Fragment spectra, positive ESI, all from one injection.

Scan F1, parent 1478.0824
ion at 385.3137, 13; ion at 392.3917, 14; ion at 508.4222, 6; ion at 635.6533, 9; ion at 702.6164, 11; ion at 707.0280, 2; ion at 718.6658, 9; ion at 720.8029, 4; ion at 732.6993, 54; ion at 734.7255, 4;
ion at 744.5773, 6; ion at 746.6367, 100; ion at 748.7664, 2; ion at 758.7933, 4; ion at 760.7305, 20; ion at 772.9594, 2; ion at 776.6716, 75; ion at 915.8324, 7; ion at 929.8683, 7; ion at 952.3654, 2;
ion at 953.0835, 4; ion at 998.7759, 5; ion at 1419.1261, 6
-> Ion formula probably C82H156N2NaO14P2+. Another ion of the same compound would help confirm this. Some main peaks are unassigned, so the spectrum may be mixed. Retention time: 3467 s.

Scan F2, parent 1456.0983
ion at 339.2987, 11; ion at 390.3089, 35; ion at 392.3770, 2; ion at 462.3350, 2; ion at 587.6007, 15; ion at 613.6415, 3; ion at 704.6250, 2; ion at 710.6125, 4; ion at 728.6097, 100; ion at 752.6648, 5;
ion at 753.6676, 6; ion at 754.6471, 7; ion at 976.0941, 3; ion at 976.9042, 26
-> Ion formula probably C82H157N2O14P2+. Another ion of the same compound would help confirm this. Some main peaks are unassigned, so the spectrum may be mixed. Retention time: 3488 s.

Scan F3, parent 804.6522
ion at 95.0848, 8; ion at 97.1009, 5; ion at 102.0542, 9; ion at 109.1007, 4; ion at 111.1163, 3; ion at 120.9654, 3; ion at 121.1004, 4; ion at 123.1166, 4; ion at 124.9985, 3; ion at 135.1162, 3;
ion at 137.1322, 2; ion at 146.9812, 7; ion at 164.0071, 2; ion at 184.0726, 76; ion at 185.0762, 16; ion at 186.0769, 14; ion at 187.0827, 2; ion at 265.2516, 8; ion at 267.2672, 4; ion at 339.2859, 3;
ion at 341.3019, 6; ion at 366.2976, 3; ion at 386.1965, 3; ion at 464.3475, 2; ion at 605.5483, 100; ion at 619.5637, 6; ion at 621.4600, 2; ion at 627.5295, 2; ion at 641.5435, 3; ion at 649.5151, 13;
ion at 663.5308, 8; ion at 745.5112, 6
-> Low-mass fragments fit 102.0542 C4H8NO2+, 97.1009 C7H13+, 95.0848 C7H11+. Retention time: 3459 s.

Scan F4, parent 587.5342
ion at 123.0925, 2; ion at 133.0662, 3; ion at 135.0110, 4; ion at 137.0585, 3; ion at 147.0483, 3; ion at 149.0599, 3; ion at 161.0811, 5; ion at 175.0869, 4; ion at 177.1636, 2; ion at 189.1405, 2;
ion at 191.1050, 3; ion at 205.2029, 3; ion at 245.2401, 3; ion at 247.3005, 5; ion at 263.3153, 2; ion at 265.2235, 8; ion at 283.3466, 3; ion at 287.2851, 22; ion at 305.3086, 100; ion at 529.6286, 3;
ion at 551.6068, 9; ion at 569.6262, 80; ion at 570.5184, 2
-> Ion formula probably C39H71O3+. A better scan would help confirm this. Some main peaks are unassigned, so the spectrum may be mixed. Retention time: 3490 s.

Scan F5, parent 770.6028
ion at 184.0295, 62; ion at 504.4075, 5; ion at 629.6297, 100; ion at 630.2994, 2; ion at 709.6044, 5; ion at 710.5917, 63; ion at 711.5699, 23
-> Ion formula probably C44H85NO7P+. A better scan would help confirm this. Retention time: 3470 s.

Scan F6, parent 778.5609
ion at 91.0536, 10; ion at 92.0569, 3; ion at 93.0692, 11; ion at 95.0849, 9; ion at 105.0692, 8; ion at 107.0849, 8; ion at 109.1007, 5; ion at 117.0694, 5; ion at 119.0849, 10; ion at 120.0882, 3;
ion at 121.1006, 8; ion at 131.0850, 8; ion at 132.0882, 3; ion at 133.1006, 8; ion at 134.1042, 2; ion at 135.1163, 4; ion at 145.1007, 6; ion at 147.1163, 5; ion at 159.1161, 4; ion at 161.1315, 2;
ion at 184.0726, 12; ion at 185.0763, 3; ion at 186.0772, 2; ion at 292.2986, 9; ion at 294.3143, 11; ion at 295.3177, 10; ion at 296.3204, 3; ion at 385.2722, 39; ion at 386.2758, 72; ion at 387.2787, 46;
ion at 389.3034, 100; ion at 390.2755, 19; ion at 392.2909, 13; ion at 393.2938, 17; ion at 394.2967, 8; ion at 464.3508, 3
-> Low-mass fragments fit 145.1007 C11H13+, 133.1006 C10H13+, 131.0850 C10H11+, 121.1006 C9H13+, 119.0849 C9H11+, 117.0694 C9H9+, 107.0849 C8H11+, 105.0692 C8H9+, 95.0849 C7H11+, 93.0692 C7H9+, 91.0536 C7H7+. Retention time: 3463 s.

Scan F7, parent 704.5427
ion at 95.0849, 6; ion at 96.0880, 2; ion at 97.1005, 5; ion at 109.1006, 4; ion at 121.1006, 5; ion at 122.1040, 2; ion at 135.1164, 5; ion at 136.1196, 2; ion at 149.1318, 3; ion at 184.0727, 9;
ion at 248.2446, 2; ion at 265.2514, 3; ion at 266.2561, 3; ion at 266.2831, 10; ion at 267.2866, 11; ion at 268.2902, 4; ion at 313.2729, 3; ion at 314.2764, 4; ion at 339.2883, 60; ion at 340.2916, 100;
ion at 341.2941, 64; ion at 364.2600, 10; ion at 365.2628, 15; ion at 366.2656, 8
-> Low-mass fragments fit 121.1006 C9H13+, 95.0849 C7H11+. Retention time: 3467 s.

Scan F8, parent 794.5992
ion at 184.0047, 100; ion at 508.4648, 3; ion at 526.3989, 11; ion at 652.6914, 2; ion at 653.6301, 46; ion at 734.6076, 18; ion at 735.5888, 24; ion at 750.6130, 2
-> Ion formula probably C46H85NO7P+. A better scan would help confirm this. Retention time: 3468 s.

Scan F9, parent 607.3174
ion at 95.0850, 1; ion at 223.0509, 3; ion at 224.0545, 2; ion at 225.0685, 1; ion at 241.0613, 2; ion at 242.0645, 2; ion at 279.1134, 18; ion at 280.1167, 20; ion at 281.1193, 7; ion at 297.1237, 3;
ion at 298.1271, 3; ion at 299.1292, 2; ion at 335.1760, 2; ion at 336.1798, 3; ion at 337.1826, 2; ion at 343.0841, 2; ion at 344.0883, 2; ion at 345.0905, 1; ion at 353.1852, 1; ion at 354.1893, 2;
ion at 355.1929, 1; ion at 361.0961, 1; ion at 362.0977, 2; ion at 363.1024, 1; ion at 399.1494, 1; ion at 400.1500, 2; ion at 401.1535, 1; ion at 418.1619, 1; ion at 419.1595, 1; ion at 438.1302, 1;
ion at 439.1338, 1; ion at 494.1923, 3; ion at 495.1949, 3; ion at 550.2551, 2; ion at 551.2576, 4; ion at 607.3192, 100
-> Ion formula probably C33H51O6P2+. What was isolated is the M+2 isotope of that ion. Retention time: 3484 s.

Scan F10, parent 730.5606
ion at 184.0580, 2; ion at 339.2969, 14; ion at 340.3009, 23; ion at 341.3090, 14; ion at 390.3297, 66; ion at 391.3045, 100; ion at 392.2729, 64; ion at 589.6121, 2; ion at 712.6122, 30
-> Ion formula probably C41H79NO7P+. What was isolated is the M+2 isotope of that ion. Retention time: 3484 s.

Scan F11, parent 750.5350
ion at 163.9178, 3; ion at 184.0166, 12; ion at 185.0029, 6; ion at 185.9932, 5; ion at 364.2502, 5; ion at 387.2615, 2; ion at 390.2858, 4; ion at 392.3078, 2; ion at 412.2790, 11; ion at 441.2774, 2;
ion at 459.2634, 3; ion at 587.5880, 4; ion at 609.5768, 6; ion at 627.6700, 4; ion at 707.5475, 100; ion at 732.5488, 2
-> Ion formula C41H78NNaO7P+; adduct and structure open. A better scan would help confirm this. Some main peaks are unassigned, so the spectrum may be mixed. Retention time: 3485 s.

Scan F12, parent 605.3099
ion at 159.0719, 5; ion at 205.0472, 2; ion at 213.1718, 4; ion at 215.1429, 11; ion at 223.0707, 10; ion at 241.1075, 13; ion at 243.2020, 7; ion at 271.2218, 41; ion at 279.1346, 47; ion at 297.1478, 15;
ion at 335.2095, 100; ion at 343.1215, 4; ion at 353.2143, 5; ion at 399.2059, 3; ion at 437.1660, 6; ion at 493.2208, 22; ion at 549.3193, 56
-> Ion formula C33H51O6P2+; adduct and structure open. A better scan would help confirm this. Retention time: 3479 s.

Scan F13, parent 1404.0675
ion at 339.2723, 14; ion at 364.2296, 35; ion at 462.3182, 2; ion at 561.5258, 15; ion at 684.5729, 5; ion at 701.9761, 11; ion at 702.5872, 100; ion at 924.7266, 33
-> Ion formula probably C78H153N2O14P2+. Another ion of the same compound would help confirm this. Some main peaks are unassigned, so the spectrum may be mixed. Retention time: 3468 s.

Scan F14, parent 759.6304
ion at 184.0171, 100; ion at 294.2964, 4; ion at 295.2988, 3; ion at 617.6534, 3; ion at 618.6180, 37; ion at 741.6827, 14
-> Ion formula probably C43H88N2O6P+. A better scan would help confirm this. Retention time: 3481 s.

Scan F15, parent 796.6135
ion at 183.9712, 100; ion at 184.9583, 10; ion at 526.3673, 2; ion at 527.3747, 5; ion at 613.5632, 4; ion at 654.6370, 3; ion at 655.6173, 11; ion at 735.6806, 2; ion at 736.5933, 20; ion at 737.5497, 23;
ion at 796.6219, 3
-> Ion formula probably C46H87NO7P+. Some main peaks are unassigned, so the spectrum may be mixed. Retention time: 3472 s.

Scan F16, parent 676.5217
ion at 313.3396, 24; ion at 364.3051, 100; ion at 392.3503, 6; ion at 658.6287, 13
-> Ion formula C37H75NO7P+; adduct and structure open. A better scan would help confirm this. Retention time: 3452 s.

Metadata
Sample origin: Homo sapiens
Instrument: LTQ Orbitrap Velos
Run details: material: Calu-3 2B4 cells; method: lipidomics, positive mode; time: 7 hours; treatment: mock infection
Study: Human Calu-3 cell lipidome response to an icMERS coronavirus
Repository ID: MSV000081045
